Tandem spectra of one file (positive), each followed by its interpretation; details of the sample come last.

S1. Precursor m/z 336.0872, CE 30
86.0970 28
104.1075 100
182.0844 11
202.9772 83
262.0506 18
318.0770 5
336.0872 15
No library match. Formula candidates: C11H20N3O5P2+ (score 0.46, explains 79%). By mass alone: 104.1075 C5H14NO+, 86.0970 C5H12N+. RT = 11.8 min

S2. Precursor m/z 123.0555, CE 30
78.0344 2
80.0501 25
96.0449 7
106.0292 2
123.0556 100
[M+H]+ of C6H6N2O; best candidate, uncertain: Nicotinamide, NC(=O)c1cccnc1. Likely class: Pyridines and derivatives. (p = 0.65). RT = 11.8 min.
Peak formulas, by exact mass: 78.0344 C5H4N+ | 80.0501 C5H6N+ | 96.0449 C5H6NO+ | 106.0292 C6H4NO+ | 123.0556 C6H7N2O+ (precursor)
Possible structures for C6H6N2O [M+H]+ (probability): Nicotinamide, NC(=O)c1cccnc1 (65%) | none of these (35%)

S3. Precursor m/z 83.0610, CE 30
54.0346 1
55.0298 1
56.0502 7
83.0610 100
Best ion formula, uncertain: C4H7N2+. Likely class: Azoles. (p = 0.83). RT = 11.8 min.
Peak formulas, by exact mass: 54.0346 C3H4N+ | 55.0298 C2H3N2+ | 56.0502 C3H6N+ | 83.0610 C4H7N2+ (precursor)
Possible structures for C4H6N2 [M+H]+ (probability): Fomepizole, Cc1cn[nH]c1 (32%) | 4-methylimidazole, Cc1cnc[nH]1 (12%) | 1-Methylimidazole, Cn1ccnc1 (4%) | 2-Methylimidazole, Cc1ncc[nH]1 (4%) | none of these (48%)

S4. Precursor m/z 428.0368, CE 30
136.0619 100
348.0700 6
[M+H]+ of C10H15N5O10P2; best candidate, uncertain: Adenosine 5'-diphosphate, Nc1ncnc2c1ncn2C1OC(COP(=O)(O)OP(=O)(O)O)C(O)C1O. (p = 0.69). RT = 11.8 min.
Possible structures for C10H15N5O10P2 [M+H]+ (probability): Adenosine 5'-diphosphate, Nc1ncnc2c1ncn2C1OC(COP(=O)(O)OP(=O)(O)O)C(O)C1O (69%) | Adenosine 3',5'-diphosphate, Nc1ncnc2c1ncn2C1OC(COP(=O)(O)O)C(OP(=O)(O)O)C1O (5%) | none of these (26%)

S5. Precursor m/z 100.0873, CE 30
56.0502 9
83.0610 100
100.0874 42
Likely formula C4H9N3 ([M+H]+, ion C4H10N3+). (p = 0.80). RT = 11.9 min.
Peak formulas, by exact mass: 56.0502 C3H6N+ | 83.0610 C4H7N2+ | 100.0874 C4H10N3+ (precursor)

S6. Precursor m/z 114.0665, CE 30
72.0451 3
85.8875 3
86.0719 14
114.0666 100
Likely formula C4H7N3O ([M+H]+, ion C4H8N3O+). (p = 0.72). RT = 11.9 min.
Peak formulas, by exact mass: 72.0451 C3H6NO+ | 86.0719 C3H8N3+ | 114.0666 C4H8N3O+ (precursor)
Possible structures for C4H7N3O [M+H]+ (probability): Creatinine, CN1CC(=O)NC1=N (31%) | 1-methyl-2,5-dihydro-1,2,4-triazin-6-one, CN1NC=NCC1=O (4%) | none of these (65%)

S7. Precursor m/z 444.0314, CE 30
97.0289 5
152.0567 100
[M+H]+ of C10H15N5O11P2; a weak lead is Guanosine diphosphate, Nc1nc(=O)c2ncn(C3OC(COP(=O)(O)OP(=O)(O)O)C(O)C3O)c2[nH]1 or something close to it. Likely class: Purine nucleotides. (p = 0.57). RT = 11.9 min.
Peak formulas, by exact mass: 97.0289 C5H5O2+
Possible structures for C10H15N5O11P2 [M+H]+ (probability): Guanosine diphosphate, Nc1nc(=O)c2ncn(C3OC(COP(=O)(O)OP(=O)(O)O)C(O)C3O)c2[nH]1 (43%) | none of these (57%)

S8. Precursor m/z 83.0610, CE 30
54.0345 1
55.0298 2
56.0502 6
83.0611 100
Best ion formula, uncertain: C4H7N2+. Likely class: Azoles. (p = 0.83). RT = 11.9 min.
Peak formulas, by exact mass: 54.0345 C3H4N+ | 55.0298 C2H3N2+ | 56.0502 C3H6N+ | 83.0611 C4H7N2+ (precursor)
Possible structures for C4H6N2 [M+H]+ (probability): Fomepizole, Cc1cn[nH]c1 (32%) | 4-methylimidazole, Cc1cnc[nH]1 (12%) | 1-Methylimidazole, Cn1ccnc1 (4%) | 2-Methylimidazole, Cc1ncc[nH]1 (4%) | none of these (48%)

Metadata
Organism or sample type: Mus musculus
Instrument: Thermo Q Exactive HF-X Orbitrap
Study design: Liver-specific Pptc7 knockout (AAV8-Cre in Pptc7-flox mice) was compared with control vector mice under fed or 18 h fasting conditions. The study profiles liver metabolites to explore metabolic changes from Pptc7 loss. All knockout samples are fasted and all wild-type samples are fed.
This injection: method: HILIC positive mode; genotype: wild type; material: Liver; treatment: fed (control); extract: acetonitrile/methanol/water 4/4/2
Study: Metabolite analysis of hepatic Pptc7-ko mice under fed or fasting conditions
